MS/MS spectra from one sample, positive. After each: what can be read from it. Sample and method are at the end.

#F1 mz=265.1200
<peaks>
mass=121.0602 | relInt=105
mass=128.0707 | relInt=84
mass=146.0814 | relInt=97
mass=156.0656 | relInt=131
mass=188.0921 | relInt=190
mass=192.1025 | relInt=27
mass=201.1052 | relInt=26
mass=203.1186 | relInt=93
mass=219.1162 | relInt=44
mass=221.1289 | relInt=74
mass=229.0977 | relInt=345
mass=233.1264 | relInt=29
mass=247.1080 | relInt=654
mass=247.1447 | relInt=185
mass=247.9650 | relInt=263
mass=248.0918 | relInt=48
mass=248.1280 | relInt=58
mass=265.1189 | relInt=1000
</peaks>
Losses from the precursor: 2 H2O to 229.0977, CO2 to 221.1289. Low-mass fragments fit 156.0656 C7H10NO3+, 146.0814 C6H12NO3+, 128.0707 C6H10NO2+. It comes off at 166 s.

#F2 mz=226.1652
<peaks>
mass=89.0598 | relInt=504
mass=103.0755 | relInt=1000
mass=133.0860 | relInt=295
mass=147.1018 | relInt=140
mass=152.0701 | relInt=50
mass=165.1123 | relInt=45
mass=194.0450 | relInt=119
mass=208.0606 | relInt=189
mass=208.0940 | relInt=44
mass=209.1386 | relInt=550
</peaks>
Likely COCCOCCOCCOCCO (C9H20O5, [M+NH4]+). Likely class: Organooxygen compounds. It comes off at 166 s.
Peak formulas, by exact mass: 89.0598: C4H9O2+; 103.0755: C5H11O2+ (piece *CCOCCOC); 133.0860: C6H13O3+ (loss of C3H11NO2); 147.1018: C7H15O3+ (piece *CCOCCOCCOC); 165.1123: C7H17O4+ (loss of C2H7NO); 209.1386: C9H21O5+ (loss of NH3)
Chance of each structure for C9H20O5 [M+NH4]+: COCCOCCOCCOCCO, p=0.70; none of these, p=0.30

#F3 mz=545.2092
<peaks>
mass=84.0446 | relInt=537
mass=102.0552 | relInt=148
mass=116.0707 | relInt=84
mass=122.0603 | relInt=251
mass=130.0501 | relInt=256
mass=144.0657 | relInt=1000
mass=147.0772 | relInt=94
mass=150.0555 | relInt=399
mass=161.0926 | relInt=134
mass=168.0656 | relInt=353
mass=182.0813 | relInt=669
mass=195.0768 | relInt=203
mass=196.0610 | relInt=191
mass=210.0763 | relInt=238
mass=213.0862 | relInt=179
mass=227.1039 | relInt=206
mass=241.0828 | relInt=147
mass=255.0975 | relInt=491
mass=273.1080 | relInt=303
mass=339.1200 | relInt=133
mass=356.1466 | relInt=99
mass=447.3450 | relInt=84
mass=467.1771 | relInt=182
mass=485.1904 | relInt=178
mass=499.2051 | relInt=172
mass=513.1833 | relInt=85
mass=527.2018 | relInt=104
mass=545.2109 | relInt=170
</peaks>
Ion formula probably C22H33N4O12+. It comes off at 166 s.
Peak formulas, by exact mass: 84.0446: C4H6NO+; 102.0552: C4H8NO2+; 116.0707: C5H10NO2+; 122.0603: C7H8NO+; 130.0501: C5H8NO3+; 144.0657: C6H10NO3+; 147.0772: C5H11N2O3+; 150.0555: C8H8NO2+; 161.0926: C6H13N2O3+; 168.0656: C8H10NO3+; 182.0813: C9H12NO3+; 195.0768: C9H11N2O3+; 196.0610: C9H10NO4+; 210.0763: C10H12NO4+; 241.0828: C10H13N2O5+; 255.0975: C11H15N2O5+; 273.1080: C11H17N2O6+; 339.1200: C15H19N2O7+; 467.1771: C20H27N4O9+ (loss of C2H6O3); 499.2051: C21H31N4O10+ (loss of CH2O2); 513.1833: C21H29N4O11+ (loss of CH4O); 545.2109: C22H33N4O12+ precursor

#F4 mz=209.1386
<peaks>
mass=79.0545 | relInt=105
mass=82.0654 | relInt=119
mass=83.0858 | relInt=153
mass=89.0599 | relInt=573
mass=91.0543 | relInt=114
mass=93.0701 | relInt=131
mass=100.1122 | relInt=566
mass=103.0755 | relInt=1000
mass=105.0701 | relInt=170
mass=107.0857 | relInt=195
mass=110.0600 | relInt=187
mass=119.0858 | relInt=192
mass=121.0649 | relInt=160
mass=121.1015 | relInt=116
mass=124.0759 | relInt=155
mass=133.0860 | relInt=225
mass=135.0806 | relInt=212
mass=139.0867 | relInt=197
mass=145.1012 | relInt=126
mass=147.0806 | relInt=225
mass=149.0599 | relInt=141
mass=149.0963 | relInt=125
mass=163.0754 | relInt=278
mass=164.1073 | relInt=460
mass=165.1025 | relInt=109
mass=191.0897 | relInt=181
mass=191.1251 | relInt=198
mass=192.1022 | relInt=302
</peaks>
Ion C9H21O5+, likely [M+H]+ of C9H20O5; structure open. It comes off at 168 s.

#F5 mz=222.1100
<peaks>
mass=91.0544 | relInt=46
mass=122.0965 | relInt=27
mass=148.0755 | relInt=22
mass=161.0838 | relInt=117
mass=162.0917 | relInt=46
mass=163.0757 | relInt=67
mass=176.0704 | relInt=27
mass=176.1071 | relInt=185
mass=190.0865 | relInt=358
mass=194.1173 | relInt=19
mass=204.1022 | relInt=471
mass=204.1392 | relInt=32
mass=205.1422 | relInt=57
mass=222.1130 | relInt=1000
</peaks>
Ion C12H16NO3+, likely [M+H]+ of C12H15NO3; structure open. It comes off at 169 s.
Peak formulas, by exact mass: 91.0544: C7H7+; 122.0965: C8H12N+; 148.0755: C9H10NO+ (loss of C3H6O2); 161.0838: C10H11NO+•; 162.0917: C10H12NO+ (loss of C2H4O2); 163.0757: C10H11O2+ (loss of C2H5NO); 176.0704: C10H10NO2+ (loss of C2H6O); 176.1071: C11H14NO+ (loss of CH2O2); 190.0865: C11H12NO2+ (loss of CH4O); 194.1173: C11H16NO2+ (loss of CO); 204.1022: C12H14NO2+ (loss of H2O); 222.1130: C12H16NO3+ precursor

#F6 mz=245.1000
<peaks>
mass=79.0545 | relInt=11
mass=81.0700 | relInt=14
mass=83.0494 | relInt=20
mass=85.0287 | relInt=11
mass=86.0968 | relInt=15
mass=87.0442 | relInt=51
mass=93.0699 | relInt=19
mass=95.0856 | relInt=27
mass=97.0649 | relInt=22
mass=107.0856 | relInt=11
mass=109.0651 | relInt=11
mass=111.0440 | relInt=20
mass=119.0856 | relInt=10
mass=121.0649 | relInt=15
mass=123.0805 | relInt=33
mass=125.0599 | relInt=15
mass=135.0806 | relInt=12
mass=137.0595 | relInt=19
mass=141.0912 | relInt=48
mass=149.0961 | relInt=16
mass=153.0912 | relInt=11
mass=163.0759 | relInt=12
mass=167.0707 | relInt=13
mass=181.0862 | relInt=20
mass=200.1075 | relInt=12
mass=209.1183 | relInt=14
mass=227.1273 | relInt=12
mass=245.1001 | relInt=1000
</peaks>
Low-mass fragments fit 135.0806 C9H11O+, 121.0649 C8H9O+, 119.0856 C9H11+, 111.0440 C6H7O2+, 109.0651 C7H9O+, 107.0856 C8H11+, 95.0856 C7H11+, 93.0699 C7H9+, 87.0442 C4H7O2+, 86.0968 C5H12N+, 83.0494 C5H7O+, 81.0700 C6H9+, 79.0545 C6H7+. It comes off at 169 s.

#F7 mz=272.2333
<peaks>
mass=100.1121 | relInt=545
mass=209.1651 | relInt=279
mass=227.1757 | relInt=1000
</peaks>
Formula candidates: C14H30N3O2+ (score 0.86, explains 100%). Top candidate: [M+H]+ of C14H29N3O2. Under C14H30N3O2+: peaks explained: 227.1757 C12H23N2O2+, 209.1651 C12H21N2O+, 100.1121 C6H14N+. Losses from the precursor: C2H7N to 227.1757. It comes off at 171 s.

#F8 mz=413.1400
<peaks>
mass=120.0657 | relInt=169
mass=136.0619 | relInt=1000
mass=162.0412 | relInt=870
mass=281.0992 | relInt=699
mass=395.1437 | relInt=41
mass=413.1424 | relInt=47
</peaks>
Likely N6-Threonylcarbamoyladenosine, CC(O)C(NC(=O)Nc1ncnc2c1ncn2C1OC(CO)C(O)C1O)C(=O)O (C15H20N6O8, [M+H]+). Likely class: Purine nucleosides. It comes off at 173 s.
Peak formulas, by exact mass: 120.0657: C4H10NO3+ (piece *NC(C(=O)O)C(C)O); 136.0619: C5H6N5+ protonated adenine; 162.0412: C6H4N5O+; 281.0992: C10H13N6O4+ (piece *n1cnc2c(NC(=O)NC(C(=O)O)C(C)O)ncnc21); 413.1424: C15H21N6O8+ precursor
Chance of each structure for C15H20N6O8 [M+H]+: N6-Threonylcarbamoyladenosine, CC(O)C(NC(=O)Nc1ncnc2c1ncn2C1OC(CO)C(O)C1O)C(=O)O, p=0.75; none of these, p=0.25

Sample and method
Source given for the study: environmental samples
Acquired on: Q Exactive
Extract: solid-phase extraction (PPL)
Setting: coral reef, Moorea
Material: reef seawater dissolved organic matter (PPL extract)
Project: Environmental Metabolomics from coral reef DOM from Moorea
